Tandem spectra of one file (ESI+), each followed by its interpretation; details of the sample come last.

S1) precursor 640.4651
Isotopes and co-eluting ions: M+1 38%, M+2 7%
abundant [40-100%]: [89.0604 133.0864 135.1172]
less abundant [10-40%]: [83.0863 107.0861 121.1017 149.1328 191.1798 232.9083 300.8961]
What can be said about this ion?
Tentative composition C32H66NO11+. This spectrum alone may not be enough to confirm it. Confidence 0.79. Elutes at 17.4 min. CE 27.5.
Peak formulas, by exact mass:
83.0863: C6H11+
89.0604: C4H9O2+
107.0861: C8H11+
121.1017: C9H13+
133.0864: C6H13O3+
135.1172: C10H15+
149.1328: C11H17+
191.1798: C14H23+

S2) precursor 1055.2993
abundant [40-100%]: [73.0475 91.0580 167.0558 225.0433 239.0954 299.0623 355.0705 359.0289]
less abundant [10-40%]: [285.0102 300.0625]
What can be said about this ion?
Likely siloxane background ion. Confidence 0.95. Elutes at 17.2 min. CE 27.5.

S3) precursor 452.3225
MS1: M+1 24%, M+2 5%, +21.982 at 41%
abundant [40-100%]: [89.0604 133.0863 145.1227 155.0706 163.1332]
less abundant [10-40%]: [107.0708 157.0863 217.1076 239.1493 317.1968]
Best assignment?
[M+NH4]+ of C22H42O8, probably Bis[2-(2-butoxyethoxy)ethyl] hexandioate, CCCCOCCOCCOC(=O)CCCCC(=O)OCCOCCOCCCC. Confidence 0.72. Elutes at 17.1 min. CE 27.5.
Peak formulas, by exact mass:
89.0604: C4H9O2+
107.0708: C4H11O3+
133.0863: C6H13O3+
145.1227: C8H17O2+ (piece *CCOCCOCCCC)
155.0706: C8H11O3+
157.0863: C8H13O3+
163.1332: C8H19O3+ (piece *OCCOCCOCCCC)
217.1076: C10H17O5+
239.1493: C10H23O6+
Chance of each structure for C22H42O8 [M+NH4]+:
Bis[2-(2-butoxyethoxy)ethyl] hexandioate, CCCCOCCOCCOC(=O)CCCCC(=O)OCCOCCOCCCC (72%)
none of these (28%)

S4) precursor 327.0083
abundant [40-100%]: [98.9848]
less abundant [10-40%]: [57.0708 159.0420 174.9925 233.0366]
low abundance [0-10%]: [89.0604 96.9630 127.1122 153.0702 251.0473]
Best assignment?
Tentative composition C9H19Cl3O4P+. The spectrum may be mixed. Elutes at 17.1 min. CE 27.5.

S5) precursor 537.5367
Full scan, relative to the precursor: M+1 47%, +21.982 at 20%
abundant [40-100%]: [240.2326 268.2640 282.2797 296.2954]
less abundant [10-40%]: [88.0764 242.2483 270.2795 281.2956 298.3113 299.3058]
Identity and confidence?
Tentative composition C34H69N2O2+. This spectrum alone may not be enough to confirm it. Confidence 0.83. Elutes at 17.2 min. CE 27.5.
Peak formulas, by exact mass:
88.0764: C4H10NO+
240.2326: C15H30NO+
242.2483: C15H32NO+
268.2640: C17H34NO+
270.2795: C17H36NO+
281.2956: C18H37N2+
282.2797: C18H36NO+
296.2954: C19H38NO+
298.3113: C19H40NO+
299.3058: C18H39N2O+
Chance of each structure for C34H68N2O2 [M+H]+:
N-[2-(hexadecanoylamino)ethyl]hexadecanamide, CCCCCCCCCCCCCCCC(=O)NCCNC(=O)CCCCCCCCCCCCCCC (48%)
none of these (52%)

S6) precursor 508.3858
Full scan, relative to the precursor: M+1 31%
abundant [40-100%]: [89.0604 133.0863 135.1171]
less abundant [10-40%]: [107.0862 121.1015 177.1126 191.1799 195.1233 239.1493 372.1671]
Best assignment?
C26H54NO8+; most likely C26H50O8 as [M+NH4]+. No structure assigned. Confidence 0.76. Elutes at 17.2 min. CE 27.5.
Peak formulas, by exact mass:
89.0604: C4H9O2+
107.0862: C8H11+
121.1015: C9H13+
133.0863: C6H13O3+
135.1171: C10H15+
177.1126: C8H17O4+
191.1799: C14H23+
195.1233: C8H19O5+
239.1493: C10H23O6+

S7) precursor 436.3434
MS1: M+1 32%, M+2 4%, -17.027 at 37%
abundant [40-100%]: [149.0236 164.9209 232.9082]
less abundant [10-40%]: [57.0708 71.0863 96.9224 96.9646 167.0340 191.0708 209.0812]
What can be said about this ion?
Tentatively Diisononyl phthalate, CC(C)CCCCCCOC(=O)c1ccccc1C(=O)OCCCCCCC(C)C or a related isomer (C26H42O4, [M+NH4]+). Likely class: Benzene and substituted derivatives. Confidence 0.66. Elutes at 17.5 min. CE 27.5.
Peak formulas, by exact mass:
57.0708: C4H9+
71.0863: C5H11+
149.0236: C8H5O3+
167.0340: C8H7O4+
191.0708: C11H11O3+
209.0812: C11H13O4+
Chance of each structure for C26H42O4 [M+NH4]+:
Diisononyl phthalate, CC(C)CCCCCCOC(=O)c1ccccc1C(=O)OCCCCCCC(C)C (26%)
3-O-pentadecyl 1-O-propyl benzene-1,3-dicarboxylate, CCCCCCCCCCCCCCCOC(=O)c1cccc(C(=O)OCCC)c1 (3%)
Dinonyl phthalate, CCCCCCCCCOC(=O)c1ccccc1C(=O)OCCCCCCCCC (3%)
Octyl decyl phthalate, CCCCCCCCCCOC(=O)c1ccccc1C(=O)OCCCCCCCC (3%)
none of these (65%)

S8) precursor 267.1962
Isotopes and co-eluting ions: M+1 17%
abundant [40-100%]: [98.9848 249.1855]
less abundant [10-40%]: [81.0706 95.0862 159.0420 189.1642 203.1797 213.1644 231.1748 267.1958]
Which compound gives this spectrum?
Ion formula C16H27O3+; adduct and structure open. Confidence 0.96. Elutes at 17.3 min. CE 27.5.
Peak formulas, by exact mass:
81.0706: C6H9+
95.0862: C7H11+
189.1642: C14H21+
203.1797: C15H23+
213.1644: C16H21+
231.1748: C16H23O+
249.1855: C16H25O2+
267.1958: precursor

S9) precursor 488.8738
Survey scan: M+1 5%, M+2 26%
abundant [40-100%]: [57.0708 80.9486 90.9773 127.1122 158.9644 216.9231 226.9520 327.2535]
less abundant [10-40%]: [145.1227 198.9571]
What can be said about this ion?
Likely inorganic or metal-containing ion. Confidence 0.80. Elutes at 17.6 min. CE 27.5.

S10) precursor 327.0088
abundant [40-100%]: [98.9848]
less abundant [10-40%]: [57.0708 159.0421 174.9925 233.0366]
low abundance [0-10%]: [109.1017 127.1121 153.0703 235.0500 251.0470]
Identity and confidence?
Tentative composition C9H19Cl3O4P+. The spectrum may be mixed. Elutes at 17.5 min. CE 27.5.

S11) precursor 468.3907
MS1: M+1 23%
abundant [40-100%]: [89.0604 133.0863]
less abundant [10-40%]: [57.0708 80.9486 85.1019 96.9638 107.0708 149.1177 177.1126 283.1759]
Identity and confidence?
C24H54NO7+; most likely C24H50O7 as [M+NH4]+. No structure assigned. Likely class: Organooxygen compounds. Confidence 0.77. Elutes at 17.3 min. CE 27.5.
Peak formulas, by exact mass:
57.0708: C4H9+
85.1019: C6H13+
107.0708: C4H11O3+
149.1177: C7H17O3+
283.1759: C12H27O7+
Chance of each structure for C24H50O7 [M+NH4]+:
Hexaethylene glycol monododecyl ether, CCCCCCCCCCCCOCCOCCOCCOCCOCCOCCO (36%)
none of these (64%)

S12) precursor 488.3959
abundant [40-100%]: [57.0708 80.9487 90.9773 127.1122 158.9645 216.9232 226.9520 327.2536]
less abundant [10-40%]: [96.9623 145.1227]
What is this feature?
Tentative composition C27H54NO6+. The spectrum may be mixed. Elutes at 17.3 min. CE 27.5.

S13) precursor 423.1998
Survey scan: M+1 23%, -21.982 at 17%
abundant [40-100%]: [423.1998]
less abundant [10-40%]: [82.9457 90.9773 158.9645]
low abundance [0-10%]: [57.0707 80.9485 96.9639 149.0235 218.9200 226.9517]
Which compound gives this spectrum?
Ion formula C20H32NaO8+; adduct and structure open. This ion alone may not settle the call. Elutes at 17.2 min. CE 27.5.

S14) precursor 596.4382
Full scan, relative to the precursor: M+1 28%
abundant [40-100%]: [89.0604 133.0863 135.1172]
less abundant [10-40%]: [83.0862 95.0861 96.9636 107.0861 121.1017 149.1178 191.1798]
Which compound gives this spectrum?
Tentative composition C30H62NO10+. Confidence 0.52. Elutes at 17.2 min. CE 27.5.
Peak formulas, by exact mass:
83.0862: C6H11+
89.0604: C4H9O2+
95.0861: C7H11+
107.0861: C8H11+
121.1017: C9H13+
133.0863: C6H13O3+
135.1172: C10H15+
149.1178: C7H17O3+
191.1798: C14H23+

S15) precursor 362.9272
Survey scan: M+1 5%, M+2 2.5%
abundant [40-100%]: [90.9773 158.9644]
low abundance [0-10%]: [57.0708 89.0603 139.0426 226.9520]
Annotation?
Likely salt cluster ion: C5H5O10Na6+. Confidence 0.94. Elutes at 17.4 min. CE 27.5.

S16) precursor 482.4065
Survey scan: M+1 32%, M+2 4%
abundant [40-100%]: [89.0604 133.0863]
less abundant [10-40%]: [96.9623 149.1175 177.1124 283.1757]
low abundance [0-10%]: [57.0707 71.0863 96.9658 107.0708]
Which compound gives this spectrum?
C25H56NO7+; most likely C25H52O7 as [M+NH4]+. No structure assigned. Likely class: Organooxygen compounds. Confidence 0.88. Elutes at 17.5 min. CE 27.5.
Peak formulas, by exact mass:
57.0707: C4H9+
71.0863: C5H11+
107.0708: C4H11O3+
149.1175: C7H17O3+
283.1757: C12H27O7+
Chance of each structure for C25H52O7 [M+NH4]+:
CCCCCCCCCCCCCOCCOCCOCCOCCOCCOCCO (24%)
CCCCCCCCCCCC(C)OCCOCCOCCOCCOCCOCCO (in silico) (8%)
none of these (68%)

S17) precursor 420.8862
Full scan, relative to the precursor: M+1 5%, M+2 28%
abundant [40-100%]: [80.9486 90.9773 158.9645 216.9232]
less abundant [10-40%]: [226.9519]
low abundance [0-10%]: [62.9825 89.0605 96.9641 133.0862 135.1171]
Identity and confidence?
Likely inorganic or metal-containing ion. Confidence 0.80. Elutes at 17.4 min. CE 27.5.

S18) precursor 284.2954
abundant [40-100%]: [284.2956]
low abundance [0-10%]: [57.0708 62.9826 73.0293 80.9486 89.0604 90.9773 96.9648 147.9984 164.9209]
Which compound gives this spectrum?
Tentative composition C18H38NO+. This spectrum alone may not be enough to confirm it. The spectrum may be mixed. Elutes at 17.2 min. CE 27.5.

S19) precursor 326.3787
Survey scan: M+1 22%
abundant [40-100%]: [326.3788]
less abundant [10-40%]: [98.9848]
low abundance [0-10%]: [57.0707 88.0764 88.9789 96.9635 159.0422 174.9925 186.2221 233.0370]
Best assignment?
Tentative composition C22H48N+. Elutes at 17.3 min. CE 27.5.

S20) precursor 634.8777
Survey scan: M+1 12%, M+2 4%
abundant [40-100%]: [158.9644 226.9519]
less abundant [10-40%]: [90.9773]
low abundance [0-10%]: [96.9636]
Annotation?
Likely inorganic or metal-containing ion. Confidence 0.80. Elutes at 17.5 min. CE 27.5.

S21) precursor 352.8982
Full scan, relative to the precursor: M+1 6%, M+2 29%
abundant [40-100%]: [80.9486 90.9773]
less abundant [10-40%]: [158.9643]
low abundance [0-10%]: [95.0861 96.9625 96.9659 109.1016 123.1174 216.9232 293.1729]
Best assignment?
Likely inorganic or metal-containing ion. Confidence 0.80. Elutes at 17.2 min. CE 27.5.

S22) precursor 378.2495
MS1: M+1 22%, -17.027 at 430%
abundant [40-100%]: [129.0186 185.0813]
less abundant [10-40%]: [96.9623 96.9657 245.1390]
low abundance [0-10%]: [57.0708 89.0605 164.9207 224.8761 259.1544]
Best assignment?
[M+NH4]+ of C18H32O7, probably Tributyl citrate, CCCCOC(=O)CC(O)(CC(=O)OCCCC)C(=O)OCCCC. Likely class: Carboxylic acids and derivatives. Confidence 0.71. Elutes at 17.3 min. CE 27.5.
Peak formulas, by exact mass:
57.0708: C4H9+ (piece *CCCC)
89.0605: C4H9O2+
129.0186: C5H5O4+
185.0813: C9H13O4+
245.1390: C12H21O5+ (piece *C(O)(CC(=O)OCCCC)C(=O)OCCCC)
259.1544: C13H23O5+
Chance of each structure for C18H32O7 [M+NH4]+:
Tributyl citrate, CCCCOC(=O)CC(O)(CC(=O)OCCCC)C(=O)OCCCC (71%)
tris(2-methylpropyl) 2-hydroxypropane-1,2,3-tricarboxylate, CC(C)COC(=O)CC(O)(CC(=O)OCC(C)C)C(=O)OCC(C)C (5%)
dibutyl 2-(1-butylperoxyethenyl)-2-hydroxybutanedioate, C=C(OOCCCC)C(O)(CC(=O)OCCCC)C(=O)OCCCC (3%)
none of these (21%)

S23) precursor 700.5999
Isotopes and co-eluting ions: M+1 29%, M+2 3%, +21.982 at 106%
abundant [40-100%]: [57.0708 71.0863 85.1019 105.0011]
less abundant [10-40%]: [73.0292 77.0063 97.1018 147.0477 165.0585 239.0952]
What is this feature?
Tentative composition C42H83O5S+. What was isolated is the M+1 isotope of that ion. Confidence 0.68. Elutes at 17.2 min. CE 27.5.

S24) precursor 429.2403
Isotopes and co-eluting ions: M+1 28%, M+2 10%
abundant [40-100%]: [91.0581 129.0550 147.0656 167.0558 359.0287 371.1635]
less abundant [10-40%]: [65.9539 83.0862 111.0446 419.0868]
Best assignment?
Likely magnesium adduct ion: MgC14H37N4O9+. This scan alone may not settle the call. Confidence 0.74. Elutes at 17.1 min. CE 27.5.

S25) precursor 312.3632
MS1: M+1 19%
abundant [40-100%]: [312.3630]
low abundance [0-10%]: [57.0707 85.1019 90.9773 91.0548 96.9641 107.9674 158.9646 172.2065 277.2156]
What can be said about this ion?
By mass alone: 172.2065 C11H26N+, 91.0548 C7H7+, 85.1019 C6H13+. Commonly read as 91.0548 (benzyl or tropylium), though other structures fit. Formula: undetermined. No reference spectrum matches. Elutes at 17.3 min. CE 27.5.

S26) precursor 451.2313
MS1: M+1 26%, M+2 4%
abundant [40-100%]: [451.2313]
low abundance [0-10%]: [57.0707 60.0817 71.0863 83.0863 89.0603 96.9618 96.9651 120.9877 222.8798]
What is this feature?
Ion formula C22H36NaO8+; adduct and structure open. This ion alone may not settle the call. Elutes at 17.2 min. CE 27.5.

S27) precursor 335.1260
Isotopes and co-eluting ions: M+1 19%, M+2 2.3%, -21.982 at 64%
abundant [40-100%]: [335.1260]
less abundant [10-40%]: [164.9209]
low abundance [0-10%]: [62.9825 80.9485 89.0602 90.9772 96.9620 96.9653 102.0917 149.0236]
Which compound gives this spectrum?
Ion formula C19H20NaO4+; adduct and structure open. This ion alone may not settle the call. Elutes at 17.4 min. CE 27.5.

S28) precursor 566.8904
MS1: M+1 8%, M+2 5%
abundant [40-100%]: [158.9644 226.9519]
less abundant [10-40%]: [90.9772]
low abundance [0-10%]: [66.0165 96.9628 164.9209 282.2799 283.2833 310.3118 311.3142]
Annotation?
Likely salt cluster ion: C8O8F12Na5+. Confidence 0.82. Elutes at 17.4 min. CE 27.5.

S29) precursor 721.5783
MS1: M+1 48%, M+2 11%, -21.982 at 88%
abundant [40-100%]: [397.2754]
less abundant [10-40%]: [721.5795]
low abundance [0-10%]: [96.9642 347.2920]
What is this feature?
Tentative composition C42H82NaO5S+. This ion alone may not settle the call. Confidence 0.71. Elutes at 17.1 min. CE 27.5.
Peak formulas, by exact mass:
347.2920: C21H40NaO2+
397.2754: C21H42NaO3S+
721.5795: precursor

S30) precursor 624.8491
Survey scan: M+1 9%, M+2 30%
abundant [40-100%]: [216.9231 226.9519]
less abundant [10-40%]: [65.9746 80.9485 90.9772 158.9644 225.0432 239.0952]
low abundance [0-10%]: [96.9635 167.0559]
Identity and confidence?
Likely inorganic or metal-containing ion. Confidence 0.80. Elutes at 17.6 min. CE 27.5.

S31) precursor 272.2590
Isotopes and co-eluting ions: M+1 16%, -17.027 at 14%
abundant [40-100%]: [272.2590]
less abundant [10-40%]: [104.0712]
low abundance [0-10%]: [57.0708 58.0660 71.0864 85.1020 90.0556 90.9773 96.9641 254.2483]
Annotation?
Tentatively 2-(Dodecyldimethylammonio)acetate, CCCCCCCCCCCC[N+](C)(C)CC(=O)[O-] or a related isomer (C16H33NO2, [M+H]+). Likely class: Carboxylic acids and derivatives. Confidence 0.69. Elutes at 17.3 min. CE 27.5.
Peak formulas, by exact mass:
57.0708: C4H9+
58.0660: C3H8N+
71.0864: C5H11+
85.1020: C6H13+
90.0556: C3H8NO2+
104.0712: C4H10NO2+
254.2483: C16H32NO+
272.2590: precursor
Chance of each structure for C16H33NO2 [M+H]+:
2-(Dodecyldimethylammonio)acetate, CCCCCCCCCCCC[N+](C)(C)CC(=O)[O-] (69%)
none of these (31%)

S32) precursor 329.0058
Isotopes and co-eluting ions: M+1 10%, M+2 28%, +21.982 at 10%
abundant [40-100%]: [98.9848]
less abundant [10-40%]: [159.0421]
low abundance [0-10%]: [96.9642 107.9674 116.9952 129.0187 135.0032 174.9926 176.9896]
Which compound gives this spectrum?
Tentative composition C9H19Cl3O4P+. What was isolated is the M+2 isotope of that ion. Elutes at 17.3 min. CE 27.5.

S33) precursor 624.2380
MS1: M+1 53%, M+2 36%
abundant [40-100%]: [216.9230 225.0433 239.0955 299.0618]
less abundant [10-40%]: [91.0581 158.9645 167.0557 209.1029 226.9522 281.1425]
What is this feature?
Likely siloxane background ion. Confidence 0.95. Elutes at 17.4 min. CE 27.5.

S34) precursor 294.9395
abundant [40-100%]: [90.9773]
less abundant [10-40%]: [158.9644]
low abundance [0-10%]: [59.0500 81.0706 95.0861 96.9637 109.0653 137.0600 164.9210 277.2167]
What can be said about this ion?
Likely salt cluster ion: C4O4F6Na3+. Confidence 0.97. The spectrum may be mixed. Elutes at 17.2 min. CE 27.5.

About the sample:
Organism or sample type: Homo sapiens
Mass spectrometer: Thermo Q Exactive Orbitrap
Preparation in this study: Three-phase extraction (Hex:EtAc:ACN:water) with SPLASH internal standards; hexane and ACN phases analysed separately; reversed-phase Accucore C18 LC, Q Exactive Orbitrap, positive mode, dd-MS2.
Clinical group: healthy
Material: adipose tissue
Extract: acetonitrile phase (polar lipids)
Sample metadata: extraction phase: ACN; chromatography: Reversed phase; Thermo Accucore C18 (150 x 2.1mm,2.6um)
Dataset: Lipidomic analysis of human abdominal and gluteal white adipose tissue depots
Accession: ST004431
